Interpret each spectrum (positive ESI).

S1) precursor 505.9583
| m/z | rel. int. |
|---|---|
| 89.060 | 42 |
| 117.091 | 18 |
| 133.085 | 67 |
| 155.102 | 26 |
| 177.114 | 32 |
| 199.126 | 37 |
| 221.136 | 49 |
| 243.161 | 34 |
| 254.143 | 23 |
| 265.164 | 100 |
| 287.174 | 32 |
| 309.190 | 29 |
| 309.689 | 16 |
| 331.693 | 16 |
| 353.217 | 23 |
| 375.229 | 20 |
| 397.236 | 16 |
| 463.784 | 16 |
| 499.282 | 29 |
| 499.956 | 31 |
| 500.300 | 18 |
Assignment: Unassigned. RT = 730 s

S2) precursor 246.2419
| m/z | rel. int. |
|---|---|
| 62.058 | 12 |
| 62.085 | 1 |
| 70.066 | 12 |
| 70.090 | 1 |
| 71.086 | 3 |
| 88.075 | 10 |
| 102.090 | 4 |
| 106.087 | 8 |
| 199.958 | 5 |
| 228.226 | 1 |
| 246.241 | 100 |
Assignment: Ion formula C14H32NO2+; adduct and structure open. A better scan would help confirm this. RT = 733 s

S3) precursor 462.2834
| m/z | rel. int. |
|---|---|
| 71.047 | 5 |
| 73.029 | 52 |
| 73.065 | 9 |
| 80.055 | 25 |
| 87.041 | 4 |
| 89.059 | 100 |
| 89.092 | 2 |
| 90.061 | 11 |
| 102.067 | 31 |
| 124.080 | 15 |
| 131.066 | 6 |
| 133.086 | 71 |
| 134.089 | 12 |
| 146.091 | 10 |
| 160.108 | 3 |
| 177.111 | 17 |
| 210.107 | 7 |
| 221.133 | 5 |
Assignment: No confident match or formula. RT = 731 s

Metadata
Organism or sample type: Mus musculus
Instrument: 6545 Q-TOF LC/MS
Preparation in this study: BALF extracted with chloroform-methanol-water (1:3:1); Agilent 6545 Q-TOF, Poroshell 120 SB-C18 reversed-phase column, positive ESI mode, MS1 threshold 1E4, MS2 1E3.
Study design: Bronchoalveolar lavage fluid from mice with or without induced acute respiratory distress syndrome (ARDS) was profiled by untargeted LC-MS/MS. ARDS mice received sham, LPS, or engineered extracellular vesicles (IL4 or IL10) treatments, compared with healthy controls.
Treatment: ARDS, engineered EVs (IL10)
Material: bronchoalveolar lavage fluid
Latitude and longitude as deposited: 40.00 N, 83.02 W
Health: ARDS
Extract: chloroform-methanol-water (1:3:1)
Study: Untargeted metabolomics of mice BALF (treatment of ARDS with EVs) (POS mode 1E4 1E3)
